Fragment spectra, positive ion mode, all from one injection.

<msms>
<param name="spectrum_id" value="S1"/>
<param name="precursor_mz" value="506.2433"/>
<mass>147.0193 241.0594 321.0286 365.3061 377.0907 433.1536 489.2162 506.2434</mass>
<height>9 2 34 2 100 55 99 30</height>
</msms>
C23H42NO7P2+; most likely C23H38O7P2 as [M+NH4]+. No structure assigned. Estimated probability 0.81. RT = 2.0 min.
Structure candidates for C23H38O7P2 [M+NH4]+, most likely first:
- CC(C)(C)c1cc(C(C)(C)C)c(OP2OCC3(CO2)COP(=O)(O)OC3)c(C(C)(C)C)c1 (in silico): 18%
- not listed: 82%
Peak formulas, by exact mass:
- 147.0193 C5H8O3P+
- 321.0286 C11H15O7P2+ (C12H27N lost)
- 377.0907 C15H23O7P2+ (C8H19N lost)
- 433.1536 C19H31O7P2+ (C4H11N lost)
- 489.2162 C23H39O7P2+ (NH3 lost)
- 506.2434 precursor

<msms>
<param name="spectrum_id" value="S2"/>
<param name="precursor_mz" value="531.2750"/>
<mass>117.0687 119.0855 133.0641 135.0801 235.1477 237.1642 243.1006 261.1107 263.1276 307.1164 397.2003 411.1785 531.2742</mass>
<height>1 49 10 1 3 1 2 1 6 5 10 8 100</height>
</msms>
Best ion formula, uncertain: C33H39O6+. Another ion of the same compound would help confirm this. Estimated probability 0.58. RT = 2.0 min.
Peak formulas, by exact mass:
- 119.0855 C9H11+
- 133.0641 C9H9O+
- 235.1477 C18H19+
- 243.1006 C15H15O3+
- 263.1276 C15H19O4+
- 307.1164 C16H19O6+
- 397.2003 C24H29O5+ (C9H10O lost)
- 411.1785 C24H27O6+ (C9H12 lost)
- 531.2742 precursor

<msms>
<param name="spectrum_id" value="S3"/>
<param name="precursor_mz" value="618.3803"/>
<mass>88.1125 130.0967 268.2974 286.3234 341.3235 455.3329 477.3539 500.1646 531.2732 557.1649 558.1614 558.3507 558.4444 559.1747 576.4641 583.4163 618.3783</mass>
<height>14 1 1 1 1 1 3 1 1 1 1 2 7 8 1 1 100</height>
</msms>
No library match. Formula: undetermined. By mass alone: 130.0967 C5H12N3O+, 88.1125 C5H14N+. RT = 2.2 min

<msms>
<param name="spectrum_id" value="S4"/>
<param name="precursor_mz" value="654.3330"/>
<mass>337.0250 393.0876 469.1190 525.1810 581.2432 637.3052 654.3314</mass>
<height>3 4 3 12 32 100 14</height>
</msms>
[M+NH4]+ of C33H50O8P2; best candidate, uncertain: CC(C)(C)c1ccc(OP2(=O)OCC3(CO2)COP(=O)(Oc2ccc(C(C)(C)C)cc2C(C)(C)C)OC3)c(C(C)(C)C)c1. Estimated probability 0.63. RT = 2.5 min.
Structure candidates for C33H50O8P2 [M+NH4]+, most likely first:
- CC(C)(C)c1ccc(OP2(=O)OCC3(CO2)COP(=O)(Oc2ccc(C(C)(C)C)cc2C(C)(C)C)OC3)c(C(C)(C)C)c1: 63%
- not listed: 37%
Peak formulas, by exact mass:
- 393.0876 C15H23O8P2+
- 525.1810 C25H35O8P2+ (C8H19N lost)
- 581.2432 C29H43O8P2+ (C4H11N lost)
- 637.3052 C33H51O8P2+ (NH3 lost)
- 654.3314 precursor

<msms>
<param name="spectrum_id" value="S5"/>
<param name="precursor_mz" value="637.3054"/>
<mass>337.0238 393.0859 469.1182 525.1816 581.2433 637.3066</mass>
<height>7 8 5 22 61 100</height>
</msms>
Best ion formula, uncertain: C33H51O8P2+. Another ion of the same compound would help confirm this. Estimated probability 0.76. RT = 2.6 min.
Peak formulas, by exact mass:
- 393.0859 C15H23O8P2+
- 469.1182 C21H27O8P2+ (C12H24 lost)
- 525.1816 C25H35O8P2+ (C8H16 lost)
- 581.2433 C29H43O8P2+ (C4H8 lost)
- 637.3066 precursor

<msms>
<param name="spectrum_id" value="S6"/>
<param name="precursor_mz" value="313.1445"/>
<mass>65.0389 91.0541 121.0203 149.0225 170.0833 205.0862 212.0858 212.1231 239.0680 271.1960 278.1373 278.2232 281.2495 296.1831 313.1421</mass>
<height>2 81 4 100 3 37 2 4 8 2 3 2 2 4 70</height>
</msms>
[M+H]+ of C19H20O4; a weak lead is Benzyl butyl phthalate, CCCCOC(=O)c1ccccc1C(=O)OCc1ccccc1 or something close to it. Class: Benzene and substituted derivatives. Estimated probability 0.52. RT = 2.8 min.
Structure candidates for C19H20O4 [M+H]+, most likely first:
- Benzyl butyl phthalate, CCCCOC(=O)c1ccccc1C(=O)OCc1ccccc1: 52%
- not listed: 48%
Peak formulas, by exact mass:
- 91.0541 C7H7+
- 149.0225 C8H5O3+ (C11H16O lost)
- 205.0862 C12H13O3+ (C7H8O lost)
- 313.1421 precursor

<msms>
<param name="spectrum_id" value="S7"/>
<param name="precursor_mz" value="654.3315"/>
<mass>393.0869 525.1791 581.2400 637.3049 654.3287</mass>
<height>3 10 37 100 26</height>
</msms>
[M+NH4]+ of C33H50O8P2; best candidate, uncertain: CC(C)(C)c1ccc(OP2(=O)OCC3(CO2)COP(=O)(Oc2ccc(C(C)(C)C)cc2C(C)(C)C)OC3)c(C(C)(C)C)c1. This scan alone may not settle the call. Estimated probability 0.57. RT = 2.9 min.
Structure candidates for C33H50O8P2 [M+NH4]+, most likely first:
- CC(C)(C)c1ccc(OP2(=O)OCC3(CO2)COP(=O)(Oc2ccc(C(C)(C)C)cc2C(C)(C)C)OC3)c(C(C)(C)C)c1: 57%
- not listed: 43%
Peak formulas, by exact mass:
- 525.1791 C25H35O8P2+ (C8H19N lost)
- 581.2400 C29H43O8P2+ (C4H11N lost)
- 637.3049 C33H51O8P2+ (NH3 lost)
- 654.3287 precursor

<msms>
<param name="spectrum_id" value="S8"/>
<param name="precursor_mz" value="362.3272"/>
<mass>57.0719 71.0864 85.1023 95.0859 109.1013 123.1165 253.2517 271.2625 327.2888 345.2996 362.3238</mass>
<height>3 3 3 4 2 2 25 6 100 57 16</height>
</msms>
Likely the lipid MG 17:0 (C20H40O4, [M+NH4]+). Estimated probability 0.83. RT = 3.1 min.
Peak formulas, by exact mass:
- 253.2517 C17H33O+ (C3H11NO3 lost)
- 271.2625 C17H35O2+ (C3H9NO2 lost)
- 327.2888 C20H39O3+ (H2O + NH3 lost)
- 345.2996 C20H41O4+ (NH3 lost)
- 362.3238 precursor

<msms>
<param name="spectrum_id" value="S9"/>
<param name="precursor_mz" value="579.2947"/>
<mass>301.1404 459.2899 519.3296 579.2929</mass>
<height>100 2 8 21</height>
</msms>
Best ion formula, uncertain: C32H44NaO8+. This scan alone may not settle the call. Estimated probability 0.83. RT = 3.2 min.
Peak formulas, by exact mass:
- 301.1404 C16H22NaO4+
- 579.2929 precursor

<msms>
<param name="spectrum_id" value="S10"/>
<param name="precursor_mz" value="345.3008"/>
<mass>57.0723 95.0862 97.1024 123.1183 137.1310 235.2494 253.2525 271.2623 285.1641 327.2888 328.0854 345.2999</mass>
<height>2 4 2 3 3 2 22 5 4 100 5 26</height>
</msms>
C20H41O4+; most likely C20H40O4 as [M+H]+. No structure assigned. Class: Glycerolipids. This scan alone may not settle the call. Estimated probability 0.90. RT = 3.2 min.
Peak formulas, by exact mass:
- 95.0862 C7H11+
- 253.2525 C17H33O+ (C3H8O3 lost)
- 271.2623 C17H35O2+ (C3H6O2 lost)
- 327.2888 C20H39O3+ (H2O lost)
- 345.2999 precursor

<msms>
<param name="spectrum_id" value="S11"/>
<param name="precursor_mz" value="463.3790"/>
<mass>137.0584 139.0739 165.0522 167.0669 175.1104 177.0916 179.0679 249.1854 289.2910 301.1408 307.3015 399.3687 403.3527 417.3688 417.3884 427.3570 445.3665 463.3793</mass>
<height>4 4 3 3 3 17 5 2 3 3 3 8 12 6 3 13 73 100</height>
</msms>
C29H51O4+; most likely C29H50O4 as [M+H]+. No structure assigned. Estimated probability 0.85. RT = 3.3 min.
Structure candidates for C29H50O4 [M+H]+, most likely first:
- CC1=C(C)C(=O)C2(CCC(C)(O)CCCC(C)CCCC(C)CCCC(C)C)OC2(C)C1=O: 12%
- Alpha-Tocospiro A, CC(=O)C1(O)C(C)=C(C)C(=O)C12CCC(C)(CCCC(C)CCCC(C)CCCC(C)C)O2: 11%
- CC1=C(CCC(C)(O)CCCC(C)CCCC(C)CCCC(C)C)C(=O)C2(C)OC2(C)C1=O: 11%
- CC(=O)C12OC(C)(CCCC(C)CCCC(C)CCCC(C)C)CCC1(O)C(=O)C(C)=C2C: 5%
- CC1=C2CCC(C)(CCCC(C)CCCC(C)CCCC(C)C)OC23OC3(C)C(C)(O)C1=O: 3%
- not listed: 58%
Peak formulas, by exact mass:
- 137.0584 C8H9O2+
- 177.0916 C11H13O2+
- 427.3570 C29H47O2+ (2 H2O lost)
- 445.3665 C29H49O3+ (H2O lost)
- 463.3793 precursor

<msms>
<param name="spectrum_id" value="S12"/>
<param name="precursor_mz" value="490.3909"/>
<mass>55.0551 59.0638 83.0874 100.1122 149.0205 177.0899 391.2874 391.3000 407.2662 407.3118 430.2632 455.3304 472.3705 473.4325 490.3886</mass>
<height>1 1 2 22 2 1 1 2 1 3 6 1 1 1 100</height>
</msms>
Best ion formula, uncertain: C30H52NO4+. Class: Steroids and steroid derivatives. This scan alone may not settle the call. Estimated probability 0.87. RT = 3.6 min.
Structure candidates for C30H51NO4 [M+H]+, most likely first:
- CC(CCC(=O)NC1CCCCC1)C1CCC2C3C(O)CC4CC(O)CCC4(C)C3CC(O)C12C: 7%
- CCCCCCNC(=O)CCC(C)C1CCC2C3C(O)CC4CC(O)CCC4(C)C3CC(=O)C12C (in silico): 3%
- CC(CCC(=O)NC1CCCCC1)C1CCC2C3C(O)C(O)C4CC(O)CCC4(C)C3CCC12C (in silico): 3%
- not listed: 87%
Peak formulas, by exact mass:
- 55.0551 C4H7+
- 100.1122 C6H14N+
- 391.3000 C28H39O+ (C2H13NO3 lost)
- 490.3886 precursor

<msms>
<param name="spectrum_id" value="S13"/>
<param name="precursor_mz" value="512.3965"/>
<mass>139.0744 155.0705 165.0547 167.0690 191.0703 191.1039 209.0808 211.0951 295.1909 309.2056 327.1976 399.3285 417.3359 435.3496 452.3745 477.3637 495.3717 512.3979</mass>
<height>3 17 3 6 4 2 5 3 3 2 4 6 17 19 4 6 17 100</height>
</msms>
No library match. Formula: undetermined. Losses from the precursor: NH3 to 495.3717, C2H4O2 to 452.3745. RT = 4.1 min

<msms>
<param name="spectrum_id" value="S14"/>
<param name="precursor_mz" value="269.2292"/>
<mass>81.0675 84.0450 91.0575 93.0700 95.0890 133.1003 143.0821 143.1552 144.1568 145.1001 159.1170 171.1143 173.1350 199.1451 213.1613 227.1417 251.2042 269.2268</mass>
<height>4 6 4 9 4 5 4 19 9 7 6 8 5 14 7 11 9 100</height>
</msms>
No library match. Formula: undetermined. RT = 4.5 min

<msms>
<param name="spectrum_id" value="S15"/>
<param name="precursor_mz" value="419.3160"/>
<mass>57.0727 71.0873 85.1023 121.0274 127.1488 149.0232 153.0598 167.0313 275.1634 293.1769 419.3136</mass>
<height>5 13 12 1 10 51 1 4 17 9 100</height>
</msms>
[M+H]+ of C26H42O4; probably Diisononyl phthalate, CC(C)CCCCCCOC(=O)c1ccccc1C(=O)OCCCCCCC(C)C or a near isomer. Class: Benzene and substituted derivatives. Estimated probability 0.76. RT = 4.7 min.
Structure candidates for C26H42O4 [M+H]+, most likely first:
- Diisononyl phthalate, CC(C)CCCCCCOC(=O)c1ccccc1C(=O)OCCCCCCC(C)C: 76%
- Bis(3,5,5-trimethylhexyl) phthalate, CC(CCOC(=O)c1ccccc1C(=O)OCCC(C)CC(C)(C)C)CC(C)(C)C: 8%
- not listed: 16%
Peak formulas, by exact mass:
- 85.1023 C6H13+
- 127.1488 C9H19+
- 149.0232 C8H5O3+
- 275.1634 C17H23O3+ (C9H20O lost)
- 419.3136 precursor

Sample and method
Species: Mus musculus
Medium: high fat diet for 10 weeks
Material: liver
Genotype: wild type
Method: QTOF positive mode
Study: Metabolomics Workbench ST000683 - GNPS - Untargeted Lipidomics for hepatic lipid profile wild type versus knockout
Tags: Metabolomics Workbench, ST000683, MS analysis
